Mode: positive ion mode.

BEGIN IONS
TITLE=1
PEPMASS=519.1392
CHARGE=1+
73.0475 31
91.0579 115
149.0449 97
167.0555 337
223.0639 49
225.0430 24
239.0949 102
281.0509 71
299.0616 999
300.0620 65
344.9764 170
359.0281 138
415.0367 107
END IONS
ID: Reads as siloxane background ion. Eluted at 150 s.

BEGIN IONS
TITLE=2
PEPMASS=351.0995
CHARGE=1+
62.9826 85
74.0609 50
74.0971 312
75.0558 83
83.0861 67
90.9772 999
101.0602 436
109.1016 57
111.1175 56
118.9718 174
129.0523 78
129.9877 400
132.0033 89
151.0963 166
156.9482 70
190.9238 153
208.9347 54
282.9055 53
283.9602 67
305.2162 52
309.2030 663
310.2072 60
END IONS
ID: Low-mass fragments fit 111.1175 C8H15+, 109.1016 C8H13+, 101.0602 C5H9O2+, 83.0861 C6H11+, 75.0558 C2H7N2O+, 74.0971 C4H12N+, 74.0609 C3H8NO+. No confident formula. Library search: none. Eluted at 159 s.

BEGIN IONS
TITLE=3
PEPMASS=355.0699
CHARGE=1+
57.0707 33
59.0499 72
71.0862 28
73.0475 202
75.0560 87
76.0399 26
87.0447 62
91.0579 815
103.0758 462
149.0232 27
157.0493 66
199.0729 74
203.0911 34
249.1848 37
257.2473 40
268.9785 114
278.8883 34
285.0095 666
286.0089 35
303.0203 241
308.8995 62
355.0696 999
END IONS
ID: Low-mass fragments fit 103.0758 C5H11O2+, 87.0447 C4H7O2+, 75.0560 C2H7N2O+, 59.0499 C3H7O+. No confident formula. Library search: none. Eluted at 154 s.

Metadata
Sample origin: Aspergillus nidulans
Mass spectrometer: Q Exactive
Preparation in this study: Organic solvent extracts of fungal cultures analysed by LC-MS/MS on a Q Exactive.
Study design: Aspergillus nidulans wild type is compared with a strain in which the histone deacetylase RpdA is knocked down, to see how HDAC loss changes the secondary metabolome. Three biological replicates of each strain were extracted with organic solvent.
Genotype: rpdA knockdown
Strain: FGSC A4
Extract: organic solvent extract
Project: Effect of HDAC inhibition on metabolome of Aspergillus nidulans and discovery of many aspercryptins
